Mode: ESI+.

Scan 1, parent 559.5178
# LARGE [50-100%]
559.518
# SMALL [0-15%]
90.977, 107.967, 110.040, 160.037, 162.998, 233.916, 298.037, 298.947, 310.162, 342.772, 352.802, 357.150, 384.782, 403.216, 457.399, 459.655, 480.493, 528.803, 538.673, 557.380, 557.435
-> Tentative composition C34H68N2NaO2+. This ion alone may not settle the call. RT 631 s.

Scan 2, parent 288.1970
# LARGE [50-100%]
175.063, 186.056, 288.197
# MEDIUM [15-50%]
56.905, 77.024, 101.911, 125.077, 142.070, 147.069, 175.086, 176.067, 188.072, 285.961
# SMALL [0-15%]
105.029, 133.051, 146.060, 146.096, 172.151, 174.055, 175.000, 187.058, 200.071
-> Tentative composition C18H26NO2+. RT 657 s.

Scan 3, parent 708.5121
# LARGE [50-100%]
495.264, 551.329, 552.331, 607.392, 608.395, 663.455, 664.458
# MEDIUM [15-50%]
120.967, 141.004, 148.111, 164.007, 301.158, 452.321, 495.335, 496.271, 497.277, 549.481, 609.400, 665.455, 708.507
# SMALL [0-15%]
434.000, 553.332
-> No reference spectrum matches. No confident formula. Mass differences fit C2H7N to 663.455. Low-mass fragments fit 148.111 C10H14N+. RT 777 s.

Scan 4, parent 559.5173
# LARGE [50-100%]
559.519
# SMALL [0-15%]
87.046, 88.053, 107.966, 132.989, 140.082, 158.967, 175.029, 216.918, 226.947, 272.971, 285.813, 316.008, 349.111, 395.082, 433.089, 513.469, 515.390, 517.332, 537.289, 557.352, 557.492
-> Tentative composition C34H68N2NaO2+. This ion alone may not settle the call. RT 663 s.

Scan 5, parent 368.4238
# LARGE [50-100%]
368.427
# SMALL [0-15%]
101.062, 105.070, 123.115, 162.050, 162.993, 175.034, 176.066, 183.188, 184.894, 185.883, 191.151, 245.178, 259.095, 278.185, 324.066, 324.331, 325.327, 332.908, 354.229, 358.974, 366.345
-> Tentative composition C25H54N+. A better scan would help confirm this. RT 649 s.

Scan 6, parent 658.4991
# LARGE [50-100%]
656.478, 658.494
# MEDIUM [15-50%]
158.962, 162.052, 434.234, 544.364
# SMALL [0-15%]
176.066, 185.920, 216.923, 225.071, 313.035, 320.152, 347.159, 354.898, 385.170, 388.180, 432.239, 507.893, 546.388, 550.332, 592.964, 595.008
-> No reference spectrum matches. No confident formula. RT 684 s.

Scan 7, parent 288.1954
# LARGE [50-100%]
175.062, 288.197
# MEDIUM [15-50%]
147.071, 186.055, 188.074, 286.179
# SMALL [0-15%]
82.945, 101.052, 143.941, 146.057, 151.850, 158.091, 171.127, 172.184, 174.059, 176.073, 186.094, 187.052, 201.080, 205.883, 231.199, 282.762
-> The ion is C18H26NO2+. RT 689 s.

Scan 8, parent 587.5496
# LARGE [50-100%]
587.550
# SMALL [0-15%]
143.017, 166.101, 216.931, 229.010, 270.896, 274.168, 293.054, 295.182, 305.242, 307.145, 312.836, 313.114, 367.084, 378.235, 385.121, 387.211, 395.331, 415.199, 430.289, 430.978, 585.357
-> Tentative composition C36H72N2NaO2+. This ion alone may not settle the call. RT 655 s.

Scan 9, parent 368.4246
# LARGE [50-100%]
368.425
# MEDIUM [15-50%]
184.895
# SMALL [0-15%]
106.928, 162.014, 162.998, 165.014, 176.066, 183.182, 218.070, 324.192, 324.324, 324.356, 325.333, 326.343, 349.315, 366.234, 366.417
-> Tentative composition C25H54N+. A better scan would help confirm this. RT 745 s.

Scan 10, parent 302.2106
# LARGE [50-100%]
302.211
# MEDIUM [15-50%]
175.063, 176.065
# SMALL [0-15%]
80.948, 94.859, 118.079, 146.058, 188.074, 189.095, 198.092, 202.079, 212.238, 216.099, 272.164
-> C19H28NO2+; most likely C19H27NO2 as [M+H]+. No structure assigned. RT 709 s.

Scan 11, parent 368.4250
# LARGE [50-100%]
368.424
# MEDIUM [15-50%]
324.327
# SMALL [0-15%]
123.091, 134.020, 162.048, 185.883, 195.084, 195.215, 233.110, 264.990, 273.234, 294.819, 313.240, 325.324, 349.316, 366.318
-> Tentative composition C25H54N+. A better scan would help confirm this. RT 682 s.

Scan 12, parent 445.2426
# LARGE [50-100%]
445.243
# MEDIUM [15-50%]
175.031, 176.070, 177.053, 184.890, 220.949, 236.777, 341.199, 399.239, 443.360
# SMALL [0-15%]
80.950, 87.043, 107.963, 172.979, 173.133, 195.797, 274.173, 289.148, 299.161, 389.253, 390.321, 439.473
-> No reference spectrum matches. No confident formula. Mass differences fit CH2O2 to 399.239. Low-mass fragments fit 87.043 C4H7O2+. RT 694 s.

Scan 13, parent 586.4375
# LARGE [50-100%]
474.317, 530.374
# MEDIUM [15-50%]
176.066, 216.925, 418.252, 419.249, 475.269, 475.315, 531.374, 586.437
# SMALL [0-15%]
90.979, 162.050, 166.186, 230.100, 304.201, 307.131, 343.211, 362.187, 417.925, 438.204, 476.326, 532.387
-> Tentative composition C38H56N3O2+. A better scan would help confirm this. RT 708 s.

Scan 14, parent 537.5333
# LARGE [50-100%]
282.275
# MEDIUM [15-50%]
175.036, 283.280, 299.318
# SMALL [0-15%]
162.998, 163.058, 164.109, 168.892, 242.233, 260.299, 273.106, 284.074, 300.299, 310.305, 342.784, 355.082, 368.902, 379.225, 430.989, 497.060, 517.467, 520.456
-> Tentative composition C34H69N2O2+. A better scan would help confirm this. Some main peaks are unassigned, so the spectrum may be mixed. RT 666 s.

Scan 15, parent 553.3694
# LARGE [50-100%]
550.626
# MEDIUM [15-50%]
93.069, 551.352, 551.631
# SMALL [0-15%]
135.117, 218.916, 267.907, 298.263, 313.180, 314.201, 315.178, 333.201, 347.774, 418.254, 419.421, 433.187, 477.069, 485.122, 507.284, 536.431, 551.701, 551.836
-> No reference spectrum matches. No confident formula. Low-mass fragments fit 135.117 C10H15+. RT 771 s.

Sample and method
Source given for the study: Homo sapiens
MS platform: maXis
Preparation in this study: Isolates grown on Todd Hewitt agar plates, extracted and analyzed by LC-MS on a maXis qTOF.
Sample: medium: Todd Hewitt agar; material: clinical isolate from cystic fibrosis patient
Title: CF Strains Todd Hewitt Agar
MassIVE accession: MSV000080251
